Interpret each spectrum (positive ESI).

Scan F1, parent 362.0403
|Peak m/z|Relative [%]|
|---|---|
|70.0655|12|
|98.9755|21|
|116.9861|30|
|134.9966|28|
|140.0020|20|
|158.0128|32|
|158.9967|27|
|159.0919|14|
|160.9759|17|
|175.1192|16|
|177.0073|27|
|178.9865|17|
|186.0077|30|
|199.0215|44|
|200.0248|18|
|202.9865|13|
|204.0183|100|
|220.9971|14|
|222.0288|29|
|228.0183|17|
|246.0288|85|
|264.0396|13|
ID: Neutral losses: C6H8O6 to 186.0077. Small ions: 159.0919 C10H11N2+, 70.0655 C4H8N+. Retention time: 3.0 min.

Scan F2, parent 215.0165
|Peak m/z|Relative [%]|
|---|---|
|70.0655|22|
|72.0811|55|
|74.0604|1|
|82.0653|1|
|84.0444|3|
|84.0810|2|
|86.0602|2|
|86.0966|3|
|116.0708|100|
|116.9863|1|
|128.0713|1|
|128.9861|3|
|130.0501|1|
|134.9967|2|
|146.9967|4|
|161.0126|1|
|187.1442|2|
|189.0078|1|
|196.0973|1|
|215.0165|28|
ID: No annotation. Retention time: 3.0 min.

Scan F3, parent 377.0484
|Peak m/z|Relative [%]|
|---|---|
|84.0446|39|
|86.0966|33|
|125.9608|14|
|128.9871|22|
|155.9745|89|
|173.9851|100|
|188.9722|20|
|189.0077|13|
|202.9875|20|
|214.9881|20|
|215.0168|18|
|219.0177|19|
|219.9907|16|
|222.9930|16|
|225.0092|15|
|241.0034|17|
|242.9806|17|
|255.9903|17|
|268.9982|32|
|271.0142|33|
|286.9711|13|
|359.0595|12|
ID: Likely iron adduct ion: FeC15H19N3O3S+. Retention time: 3.1 min.

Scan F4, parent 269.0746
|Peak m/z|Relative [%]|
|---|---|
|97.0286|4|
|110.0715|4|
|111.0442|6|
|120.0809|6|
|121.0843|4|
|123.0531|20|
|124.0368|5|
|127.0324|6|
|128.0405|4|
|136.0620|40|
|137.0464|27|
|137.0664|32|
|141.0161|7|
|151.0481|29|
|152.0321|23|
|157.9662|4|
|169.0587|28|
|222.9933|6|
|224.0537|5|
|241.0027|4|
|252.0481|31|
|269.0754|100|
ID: Neutral losses: NH3 to 252.0481, CH3NO to 224.0537. Small ions: 136.0620 C5H6N5+, 111.0442 C6H7O2+, 110.0715 C5H8N3+, 97.0286 C5H5O2+. Retention time: 3.0 min.

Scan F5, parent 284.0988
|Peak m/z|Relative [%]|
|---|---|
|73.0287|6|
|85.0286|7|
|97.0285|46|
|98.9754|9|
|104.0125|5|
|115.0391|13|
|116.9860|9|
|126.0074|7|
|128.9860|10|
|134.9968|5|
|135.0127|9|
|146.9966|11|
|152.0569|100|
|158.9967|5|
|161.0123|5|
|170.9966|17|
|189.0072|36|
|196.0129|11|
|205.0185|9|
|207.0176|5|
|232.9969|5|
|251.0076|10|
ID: C10H14N5O5+; most likely C10H13N5O5 as [M+H]+. No structure assigned. Retention time: 2.9 min.
Peak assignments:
152.0569: C5H6N5O+
115.0391: C5H7O3+
97.0285: C5H5O2+
85.0286: C4H5O2+
73.0287: C3H5O2+

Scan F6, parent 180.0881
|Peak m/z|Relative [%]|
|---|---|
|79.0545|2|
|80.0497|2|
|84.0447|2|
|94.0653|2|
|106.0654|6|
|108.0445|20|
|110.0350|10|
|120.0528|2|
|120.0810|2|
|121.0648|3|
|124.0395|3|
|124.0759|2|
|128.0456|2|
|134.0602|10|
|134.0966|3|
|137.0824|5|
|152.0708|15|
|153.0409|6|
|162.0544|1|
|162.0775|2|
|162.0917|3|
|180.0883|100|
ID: Tentatively CN(C)c1nc2nc[nH]c2c(=O)[nH]1 or a related isomer (C7H9N5O, [M+H]+). Retention time: 3.1 min.

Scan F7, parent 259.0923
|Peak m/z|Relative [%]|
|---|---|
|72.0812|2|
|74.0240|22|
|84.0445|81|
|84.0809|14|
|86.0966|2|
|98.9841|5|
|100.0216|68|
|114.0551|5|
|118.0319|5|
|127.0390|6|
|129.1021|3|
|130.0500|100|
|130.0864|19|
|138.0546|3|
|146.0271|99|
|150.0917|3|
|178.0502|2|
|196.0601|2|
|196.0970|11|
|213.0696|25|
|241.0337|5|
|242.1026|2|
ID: The ion is C10H15N2O6+. This scan alone may not settle the call. Retention time: 2.9 min.
Peak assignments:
130.0864: C6H12NO2+
130.0500: C5H8NO3+
127.0390: C6H7O3+
114.0551: C5H8NO2+
84.0809: C5H10N+
84.0445: C4H6NO+
74.0240: C2H4NO2+

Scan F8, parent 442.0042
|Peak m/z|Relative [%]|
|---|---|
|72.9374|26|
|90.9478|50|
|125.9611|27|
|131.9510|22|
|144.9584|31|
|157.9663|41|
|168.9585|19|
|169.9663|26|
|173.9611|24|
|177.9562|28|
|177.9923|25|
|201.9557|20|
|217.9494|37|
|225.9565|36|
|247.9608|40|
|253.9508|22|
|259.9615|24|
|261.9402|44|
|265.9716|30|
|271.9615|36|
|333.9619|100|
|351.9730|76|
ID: Likely inorganic or metal-containing ion. Retention time: 2.9 min.

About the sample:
Source: Solanum lycopersicum
Mass spectrometer: Q Exactive
Study design: Untargeted LC-MS profiling of tomato (Solanum lycopersicum) tissues, seedlings, soil and endophytic fungi (Ampelomyces, Penicillium). The design compares plant parts and seedling stages.
Sample metadata: material: Placenta; extract: methanol-water (1:1); method: Scherzo column, positive ESI, Q Exactive
Title: Tomato Endophyte Positive Mode
